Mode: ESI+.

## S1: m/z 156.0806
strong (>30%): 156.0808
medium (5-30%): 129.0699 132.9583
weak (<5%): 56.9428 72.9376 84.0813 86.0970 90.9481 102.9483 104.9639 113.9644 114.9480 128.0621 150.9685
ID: The ion is C11H10N+. This scan alone may not settle the call. Estimated probability 0.97. It comes off at 394 s.
Assigned peaks: 129.0699 C10H9+; 156.0808 precursor

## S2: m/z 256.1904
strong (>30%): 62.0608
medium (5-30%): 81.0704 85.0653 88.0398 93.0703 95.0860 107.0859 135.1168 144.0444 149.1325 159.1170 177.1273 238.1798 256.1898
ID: Tentatively the lipid NAE 12:2;O (C14H25NO3, [M+H]+). Estimated probability 0.51. It comes off at 395 s.
Assigned peaks: 62.0608 C2H8NO+; 81.0704 C6H9+; 85.0653 C5H9O+; 88.0398 C3H6NO2+; 93.0703 C7H9+; 95.0860 C7H11+; 107.0859 C8H11+; 135.1168 C10H15+; 149.1325 C11H17+; 159.1170 C12H15+; 177.1273 C12H17O+; 256.1898 precursor

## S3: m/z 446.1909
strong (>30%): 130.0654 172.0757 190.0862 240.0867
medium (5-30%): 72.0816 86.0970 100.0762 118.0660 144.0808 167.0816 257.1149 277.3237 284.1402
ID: Low-mass fragments fit 172.0757 C11H10NO+, 167.0816 C8H11N2O2+, 144.0808 C10H10N+, 130.0654 C9H8N+, 118.0660 C8H8N+, 100.0762 C5H10NO+, 86.0970 C5H12N+. Possible markers: 130.0654 (indole methylene). It comes off at 395 s.

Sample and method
Organism: Caenorhabditis elegans
Mass spectrometer: Q Exactive HF
Sample: genotype: wild type (N2); material: spent medium (exo-metabolome); method: MS2 acquisition: top5
Title: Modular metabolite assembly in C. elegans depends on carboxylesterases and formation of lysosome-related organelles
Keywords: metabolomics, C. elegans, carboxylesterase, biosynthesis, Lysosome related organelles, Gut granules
